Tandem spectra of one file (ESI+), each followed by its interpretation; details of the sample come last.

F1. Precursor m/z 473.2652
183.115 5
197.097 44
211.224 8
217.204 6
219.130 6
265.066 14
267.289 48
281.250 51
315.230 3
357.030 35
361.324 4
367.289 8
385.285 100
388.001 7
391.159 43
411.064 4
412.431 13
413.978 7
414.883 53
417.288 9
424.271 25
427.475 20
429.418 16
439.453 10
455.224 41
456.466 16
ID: Tentative composition C26H37N2O6+. Some main peaks are unassigned, so the spectrum may be mixed. Retention time: 0.6 min.

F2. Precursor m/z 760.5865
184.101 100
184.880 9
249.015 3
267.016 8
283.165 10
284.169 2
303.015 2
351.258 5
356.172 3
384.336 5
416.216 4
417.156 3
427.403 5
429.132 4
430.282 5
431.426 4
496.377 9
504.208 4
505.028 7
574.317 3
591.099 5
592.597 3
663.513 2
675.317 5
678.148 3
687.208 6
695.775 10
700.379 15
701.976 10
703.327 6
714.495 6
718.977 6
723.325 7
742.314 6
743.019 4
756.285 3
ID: Tentative composition C42H83NO8P+. Estimated probability 0.89. Retention time: 3.6 min.
Fragment ions: 496.377 C25H55NO6P+

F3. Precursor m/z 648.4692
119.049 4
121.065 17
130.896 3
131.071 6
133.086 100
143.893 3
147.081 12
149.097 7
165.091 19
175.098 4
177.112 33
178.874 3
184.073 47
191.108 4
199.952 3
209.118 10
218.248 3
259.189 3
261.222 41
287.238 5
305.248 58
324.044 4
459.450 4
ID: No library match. Formula: undetermined. Low-mass fragments fit 149.097 C10H13O+, 133.086 C6H13O3+, 131.071 C6H11O3+, 121.065 C8H9O+. Retention time: 7.2 min.

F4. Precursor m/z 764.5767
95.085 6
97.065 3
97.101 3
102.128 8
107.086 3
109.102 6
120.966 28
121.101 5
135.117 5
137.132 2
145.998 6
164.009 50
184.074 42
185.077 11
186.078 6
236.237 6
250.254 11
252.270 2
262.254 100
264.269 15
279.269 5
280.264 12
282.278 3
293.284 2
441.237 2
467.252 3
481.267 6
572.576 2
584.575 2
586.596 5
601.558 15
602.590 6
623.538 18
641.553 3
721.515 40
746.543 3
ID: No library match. Formula: undetermined. Low-mass fragments fit 121.101 C9H13+, 109.102 C8H13+, 102.128 C6H16N+, 95.085 C7H11+. Retention time: 22.7 min.

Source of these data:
Organism or sample type: Homo sapiens
Mass spectrometer: LTQ Orbitrap Velos
Strain: HEK293T
Material: cells
Time: 48 h
Treatment: viral protein orf10 plasmid
Project: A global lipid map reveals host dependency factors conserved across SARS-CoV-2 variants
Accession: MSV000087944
